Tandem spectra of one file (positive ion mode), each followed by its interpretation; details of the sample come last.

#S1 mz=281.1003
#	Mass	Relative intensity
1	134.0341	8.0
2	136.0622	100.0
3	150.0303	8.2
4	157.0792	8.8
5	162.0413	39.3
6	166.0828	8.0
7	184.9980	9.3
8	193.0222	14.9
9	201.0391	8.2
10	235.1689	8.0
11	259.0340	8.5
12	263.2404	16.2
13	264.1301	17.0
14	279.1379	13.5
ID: Ion C10H13N6O4+, likely [M+H]+ of C10H12N6O4; structure open. A better scan would help confirm this. Observed at 0.9 min.
Peak assignments: 134.0341: C6H4N3O+; 150.0303: C6H4N3O2+; 162.0413: C6H4N5O+; 201.0391: C9H5N4O2+

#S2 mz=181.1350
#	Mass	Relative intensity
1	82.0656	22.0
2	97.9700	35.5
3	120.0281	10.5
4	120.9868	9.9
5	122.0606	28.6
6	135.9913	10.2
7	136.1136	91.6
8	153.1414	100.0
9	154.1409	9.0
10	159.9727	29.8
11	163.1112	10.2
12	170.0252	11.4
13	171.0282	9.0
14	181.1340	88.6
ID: Composition C10H17N2O+; not identified further. A better scan would help confirm this. Observed at 1.0 min.

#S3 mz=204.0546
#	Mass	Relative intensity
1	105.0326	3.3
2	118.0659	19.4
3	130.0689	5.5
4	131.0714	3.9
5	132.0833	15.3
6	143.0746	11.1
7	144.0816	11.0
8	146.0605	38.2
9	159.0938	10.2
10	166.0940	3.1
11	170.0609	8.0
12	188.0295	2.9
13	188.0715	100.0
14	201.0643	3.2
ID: Reads as calcium adduct ion (CaC6H14NO4+). Observed at 1.0 min.

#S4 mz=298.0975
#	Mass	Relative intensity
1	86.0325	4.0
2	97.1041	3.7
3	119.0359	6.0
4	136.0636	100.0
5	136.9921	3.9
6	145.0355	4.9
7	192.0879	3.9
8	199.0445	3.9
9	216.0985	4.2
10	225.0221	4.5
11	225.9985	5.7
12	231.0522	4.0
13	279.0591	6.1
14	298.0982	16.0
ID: Tentatively 5'-methylthioadenosine, CSCC1OC(n2cnc3c(N)ncnc32)C(O)C1O (C11H15N5O3S, [M+H]+). Observed at 1.1 min.
Peak assignments: 119.0359: C5H3N4+; 298.0982: C11H16N5O3S+ (precursor)
Possible structures for C11H15N5O3S [M+H]+ (probability): 5'-methylthioadenosine, CSCC1OC(n2cnc3c(N)ncnc32)C(O)C1O (0.66); CC1(n2cnc3c(N)ncnc32)OC(CO)C(O)C1S (0.05); CSC1C(O)C(CO)OC1n1cnc2c(N)ncnc21 (0.03); other (0.26)

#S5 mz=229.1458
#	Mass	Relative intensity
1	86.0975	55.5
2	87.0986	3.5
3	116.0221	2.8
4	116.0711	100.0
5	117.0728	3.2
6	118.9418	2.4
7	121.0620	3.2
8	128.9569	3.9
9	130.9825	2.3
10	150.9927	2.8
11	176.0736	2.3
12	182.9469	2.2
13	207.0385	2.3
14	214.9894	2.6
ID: Low-mass fragments fit 86.0975 C5H12N+. Possible markers: 86.0975 (leucine or isoleucine immonium). No formula scored well. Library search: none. Observed at 1.1 min.

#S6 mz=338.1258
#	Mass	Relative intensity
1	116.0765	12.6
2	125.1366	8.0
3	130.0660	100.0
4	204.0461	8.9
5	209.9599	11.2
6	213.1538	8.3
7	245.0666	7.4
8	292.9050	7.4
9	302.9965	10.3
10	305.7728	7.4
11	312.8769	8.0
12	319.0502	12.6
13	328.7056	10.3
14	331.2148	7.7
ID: Tentative composition C16H20NO7+. A better scan would help confirm this. Observed at 1.1 min.
Peak assignments: 130.0660: C9H8N+; 245.0666: C10H13O7+

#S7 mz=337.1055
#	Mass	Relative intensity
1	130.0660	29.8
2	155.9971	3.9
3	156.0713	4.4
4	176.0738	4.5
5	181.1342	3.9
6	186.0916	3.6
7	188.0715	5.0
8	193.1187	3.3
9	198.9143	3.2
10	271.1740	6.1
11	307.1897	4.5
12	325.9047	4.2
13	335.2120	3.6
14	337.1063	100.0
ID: Tentative composition C18H18NaO5+. Another ion of the same compound would help confirm this. Observed at 1.2 min.

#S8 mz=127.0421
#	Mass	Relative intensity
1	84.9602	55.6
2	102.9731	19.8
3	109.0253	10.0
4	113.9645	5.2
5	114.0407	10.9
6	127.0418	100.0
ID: Likely inorganic or metal-containing ion. A better scan would help confirm this. Observed at 1.2 min.

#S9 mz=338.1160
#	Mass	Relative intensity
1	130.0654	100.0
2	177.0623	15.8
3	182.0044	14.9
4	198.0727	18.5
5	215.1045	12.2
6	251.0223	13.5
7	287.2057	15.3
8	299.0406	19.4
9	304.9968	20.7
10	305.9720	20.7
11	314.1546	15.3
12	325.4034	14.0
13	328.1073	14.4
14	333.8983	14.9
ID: Ranked ion formulas (unconfirmed): C16H18F2N3OS+ (score 0.69, explains 40%). Top candidate: [M+H]+ of C16H17F2N3OS. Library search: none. Observed at 1.2 min.

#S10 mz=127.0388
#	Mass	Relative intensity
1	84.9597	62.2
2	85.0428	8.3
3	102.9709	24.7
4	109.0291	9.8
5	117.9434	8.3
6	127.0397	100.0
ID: Tentative composition C6H7O3+. A better scan would help confirm this. Observed at 1.3 min.

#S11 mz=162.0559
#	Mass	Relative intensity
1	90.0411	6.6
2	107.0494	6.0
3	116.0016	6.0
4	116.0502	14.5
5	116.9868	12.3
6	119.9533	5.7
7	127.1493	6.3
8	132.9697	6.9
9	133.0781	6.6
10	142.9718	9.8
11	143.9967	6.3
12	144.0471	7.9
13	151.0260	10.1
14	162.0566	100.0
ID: Tentative composition C9H8NO2+. May be an in-source fragment. Observed at 1.5 min.

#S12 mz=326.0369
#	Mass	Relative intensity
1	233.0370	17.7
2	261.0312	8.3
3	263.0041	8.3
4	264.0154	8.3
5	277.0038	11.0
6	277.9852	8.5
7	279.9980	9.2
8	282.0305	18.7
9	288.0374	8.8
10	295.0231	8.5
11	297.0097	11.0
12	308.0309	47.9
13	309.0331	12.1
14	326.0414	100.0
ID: Tentative composition C11H12N5O3S2+. A better scan would help confirm this. Observed at 1.6 min.

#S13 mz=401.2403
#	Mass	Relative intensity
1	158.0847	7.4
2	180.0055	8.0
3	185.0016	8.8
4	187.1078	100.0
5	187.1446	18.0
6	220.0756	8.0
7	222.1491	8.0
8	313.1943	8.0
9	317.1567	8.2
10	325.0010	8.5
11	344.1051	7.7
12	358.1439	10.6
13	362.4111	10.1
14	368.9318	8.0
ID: Ion C18H33N4O6+, likely [M+H]+ of C18H32N4O6; structure open. A better scan would help confirm this. Observed at 1.6 min.
Peak assignments: 187.1078: C8H15N2O3+; 187.1446: C9H19N2O2+; 220.0756: C15H10NO+; 222.1491: C13H20NO2+
Possible structures for C18H32N4O6 [M+H]+ (probability): CCC(C)C(NC(=O)C(N)C(C)O)C(=O)N1CCCC1C(=O)NC(C)C(=O)O (in silico) (0.04); CC(C)CC(NC(=O)C(N)C(C)O)C(=O)N1CCCC1C(=O)NC(C)C(=O)O (in silico) (0.03); COC(=O)CNC(=O)C1CCCN1C(=O)C(CC(C)C)NC(=O)C(N)C(C)O (in silico) (0.03); other (0.90)

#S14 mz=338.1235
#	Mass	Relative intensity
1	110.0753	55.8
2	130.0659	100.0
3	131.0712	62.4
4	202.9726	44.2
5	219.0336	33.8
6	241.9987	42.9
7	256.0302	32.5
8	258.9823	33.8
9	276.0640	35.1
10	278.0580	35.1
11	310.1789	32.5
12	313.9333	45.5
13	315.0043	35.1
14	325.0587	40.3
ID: Composition C16H20NO7+; not identified further. A better scan would help confirm this. Observed at 1.7 min.

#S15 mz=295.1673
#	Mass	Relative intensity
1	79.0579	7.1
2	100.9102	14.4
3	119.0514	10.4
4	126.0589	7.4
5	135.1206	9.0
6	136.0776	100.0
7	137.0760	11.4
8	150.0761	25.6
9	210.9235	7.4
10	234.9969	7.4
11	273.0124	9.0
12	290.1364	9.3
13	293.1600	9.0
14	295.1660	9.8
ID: Ion C15H23N2O4+, likely [M+H]+ of C15H22N2O4; structure open. Much of the strong signal is not assigned to this ion. Observed at 1.8 min.

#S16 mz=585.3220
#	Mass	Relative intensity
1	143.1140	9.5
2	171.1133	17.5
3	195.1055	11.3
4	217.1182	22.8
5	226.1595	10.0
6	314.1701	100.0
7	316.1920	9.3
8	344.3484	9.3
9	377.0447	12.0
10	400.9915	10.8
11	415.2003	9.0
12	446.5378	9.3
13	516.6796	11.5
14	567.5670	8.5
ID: Ion C26H45N6O9+, likely [M+H]+ of C26H44N6O9; structure open. A better scan would help confirm this. Observed at 1.9 min.
Peak assignments: 171.1133: C8H15N2O2+; 226.1595: C16H20N+; 316.1920: C19H26NO3+
Possible structures for C26H44N6O9 [M+H]+ (probability): CC(N)C(=O)NC(C(=O)NC(C(=O)N1CCCC1C(=O)N1CCCC1C(=O)NC(C(=O)O)C(C)O)C(C)O)C(C)C (in silico) (0.12); other (0.88)

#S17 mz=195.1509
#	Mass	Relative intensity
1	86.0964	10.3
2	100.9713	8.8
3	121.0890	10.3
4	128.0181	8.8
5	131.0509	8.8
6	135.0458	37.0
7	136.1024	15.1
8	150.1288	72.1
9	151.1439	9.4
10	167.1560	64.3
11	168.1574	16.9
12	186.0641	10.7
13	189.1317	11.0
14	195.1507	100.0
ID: Tentative composition C11H19N2O+. Observed at 1.9 min.
Peak assignments: 86.0964: C5H12N+; 150.1288: C10H16N+; 167.1560: C10H19N2+; 195.1507: C11H19N2O+ (precursor)

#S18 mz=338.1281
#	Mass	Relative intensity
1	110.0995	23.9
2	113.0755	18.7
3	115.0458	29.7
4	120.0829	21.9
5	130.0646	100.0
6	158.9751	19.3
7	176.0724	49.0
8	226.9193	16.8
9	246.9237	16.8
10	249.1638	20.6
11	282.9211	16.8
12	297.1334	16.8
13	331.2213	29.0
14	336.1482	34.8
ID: Tentative composition C16H20NO7+. A better scan would help confirm this. Observed at 1.9 min.

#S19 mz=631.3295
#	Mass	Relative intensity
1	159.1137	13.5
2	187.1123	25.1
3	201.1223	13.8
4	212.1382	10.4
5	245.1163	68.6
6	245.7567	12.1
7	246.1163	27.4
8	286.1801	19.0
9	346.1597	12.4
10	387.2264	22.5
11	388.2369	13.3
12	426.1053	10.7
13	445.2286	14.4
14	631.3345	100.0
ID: Ion C27H47N6O11+, likely [M+H]+ of C27H46N6O11; structure open. A better scan would help confirm this. Observed at 1.9 min.
Peak assignments: 159.1137: C7H15N2O2+; 187.1123: C13H15O+; 201.1223: C9H17N2O3+; 212.1382: C10H18N3O2+; 286.1801: C18H24NO2+; 631.3345: C27H47N6O11+ (precursor)

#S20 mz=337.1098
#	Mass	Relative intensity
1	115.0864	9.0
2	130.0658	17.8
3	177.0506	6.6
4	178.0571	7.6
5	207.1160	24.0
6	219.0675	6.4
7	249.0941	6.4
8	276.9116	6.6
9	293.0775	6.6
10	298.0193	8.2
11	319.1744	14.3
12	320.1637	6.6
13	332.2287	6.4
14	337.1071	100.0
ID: Low-mass fragments fit 130.0658 C9H8N+, 115.0864 C5H11N2O+. Possible markers: 130.0658 (indole methylene). No formula scored well. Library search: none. Observed at 2.0 min.

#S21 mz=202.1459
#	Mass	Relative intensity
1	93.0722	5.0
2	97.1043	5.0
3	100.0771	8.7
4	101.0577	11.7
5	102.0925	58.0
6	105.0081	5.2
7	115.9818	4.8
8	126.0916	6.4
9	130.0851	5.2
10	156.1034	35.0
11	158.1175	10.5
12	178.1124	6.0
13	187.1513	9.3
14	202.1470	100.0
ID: Neutral losses: C2H6O to 156.1034. Low-mass fragments fit 156.1034 C8H14NO2+, 100.0771 C5H10NO+. Ranked ion formulas (unconfirmed): C10H20NO3+ (score 0.28, explains 43%). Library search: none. Observed at 2.0 min.

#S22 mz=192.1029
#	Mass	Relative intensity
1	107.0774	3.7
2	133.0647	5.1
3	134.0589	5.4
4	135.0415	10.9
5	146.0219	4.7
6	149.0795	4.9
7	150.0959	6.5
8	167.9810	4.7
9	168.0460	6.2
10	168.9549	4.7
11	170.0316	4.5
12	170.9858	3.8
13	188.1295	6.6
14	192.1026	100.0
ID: Composition C11H14NO2+; not identified further. A better scan would help confirm this. Observed at 2.0 min.

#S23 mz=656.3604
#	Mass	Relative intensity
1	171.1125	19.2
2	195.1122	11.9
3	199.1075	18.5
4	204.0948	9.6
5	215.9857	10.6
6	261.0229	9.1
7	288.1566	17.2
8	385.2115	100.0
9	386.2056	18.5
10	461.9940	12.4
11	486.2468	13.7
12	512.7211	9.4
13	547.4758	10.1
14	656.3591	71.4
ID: Ion C29H50N7O10+, likely [M+H]+ of C29H49N7O10; structure open. A better scan would help confirm this. Observed at 2.1 min.
Peak assignments: 171.1125: C8H15N2O2+; 195.1122: C10H15N2O2+; 199.1075: C9H15N2O3+; 656.3591: C29H50N7O10+ (precursor)
Possible structures for C29H49N7O10 [M+H]+ (probability): CC(N)C(=O)NC(C(=O)NC(C(=O)N1CCCC1C(=O)N1CCCC1C(=O)NC(C(=O)NC(C)C(=O)O)C(C)O)C(C)O)C(C)C (in silico) (0.11); other (0.89)

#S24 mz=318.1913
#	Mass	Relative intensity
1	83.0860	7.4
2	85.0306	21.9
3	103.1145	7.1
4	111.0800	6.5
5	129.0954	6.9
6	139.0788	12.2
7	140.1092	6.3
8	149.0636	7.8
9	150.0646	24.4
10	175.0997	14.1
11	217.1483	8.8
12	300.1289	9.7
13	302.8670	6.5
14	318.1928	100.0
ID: Composition C15H28NO6+; not identified further. A better scan would help confirm this. Observed at 2.1 min.

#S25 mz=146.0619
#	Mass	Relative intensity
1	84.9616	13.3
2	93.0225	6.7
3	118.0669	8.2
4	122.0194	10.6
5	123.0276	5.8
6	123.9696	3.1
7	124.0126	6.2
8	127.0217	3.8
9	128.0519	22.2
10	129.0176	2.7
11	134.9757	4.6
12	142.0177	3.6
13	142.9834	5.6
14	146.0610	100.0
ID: Tentative composition C9H8NO+. A better scan would help confirm this. Observed at 2.2 min.

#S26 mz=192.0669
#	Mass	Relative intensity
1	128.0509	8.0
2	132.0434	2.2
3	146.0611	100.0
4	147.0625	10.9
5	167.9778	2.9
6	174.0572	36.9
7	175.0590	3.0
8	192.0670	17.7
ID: Tentatively (2-oxo-2,3-dihydro-1H-indol-3-yl)acetic acid, O=C(O)CC1C(O)=Nc2ccccc21 (C10H9NO3, [M+H]+). A better scan would help confirm this. Observed at 2.2 min.
Peak assignments: 128.0509: C9H6N+; 146.0611: C9H8NO+; 192.0670: C10H10NO3+ (precursor)
Possible structures for C10H9NO3 [M+H]+ (probability): (2-oxo-2,3-dihydro-1H-indol-3-yl)acetic acid, O=C(O)CC1C(O)=Nc2ccccc21 (0.57); 5-hydroxyindole-3-acetic acid, O=C(O)Cc1c[nH]c2ccc(O)cc12 (0.04); other (0.39)

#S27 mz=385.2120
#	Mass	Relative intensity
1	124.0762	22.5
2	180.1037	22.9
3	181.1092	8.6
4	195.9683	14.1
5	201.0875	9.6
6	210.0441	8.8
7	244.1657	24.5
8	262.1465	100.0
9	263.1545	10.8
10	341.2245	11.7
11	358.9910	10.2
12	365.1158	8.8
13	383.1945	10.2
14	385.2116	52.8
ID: Tentative composition C22H29N2O4+. A better scan would help confirm this. Observed at 2.2 min.
Peak assignments: 124.0762: C7H10NO+; 180.1037: C10H14NO2+; 201.0875: C8H13N2O4+; 263.1545: C18H19N2+; 341.2245: C21H29N2O2+; 385.2116: C22H29N2O4+ (precursor)

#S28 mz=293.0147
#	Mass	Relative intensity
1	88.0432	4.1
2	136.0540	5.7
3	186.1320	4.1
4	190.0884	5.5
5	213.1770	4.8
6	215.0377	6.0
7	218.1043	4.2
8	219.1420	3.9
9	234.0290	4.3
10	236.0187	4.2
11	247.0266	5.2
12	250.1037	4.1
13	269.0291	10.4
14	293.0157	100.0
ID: Tentative composition C9H10N4NaO2S2+. A better scan would help confirm this. Observed at 2.2 min.

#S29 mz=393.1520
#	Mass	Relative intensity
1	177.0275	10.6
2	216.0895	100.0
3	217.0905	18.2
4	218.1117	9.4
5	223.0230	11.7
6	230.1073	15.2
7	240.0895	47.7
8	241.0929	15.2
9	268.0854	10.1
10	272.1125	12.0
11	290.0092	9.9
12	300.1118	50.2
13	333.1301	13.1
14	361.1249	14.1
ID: Neutral losses: CH4O to 361.1249, C2H4O2 to 333.1301. No formula scored well. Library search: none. Observed at 2.3 min.

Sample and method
Species: Homo sapiens
MS platform: impact
Run details: extract: ethanol-water (9:1); clinical group: healthy; time: day 6; material: feces; method: C18 reverse phase, ESI positive, Maxis Impact HD
Data set: Malawi Legume Study
Accession: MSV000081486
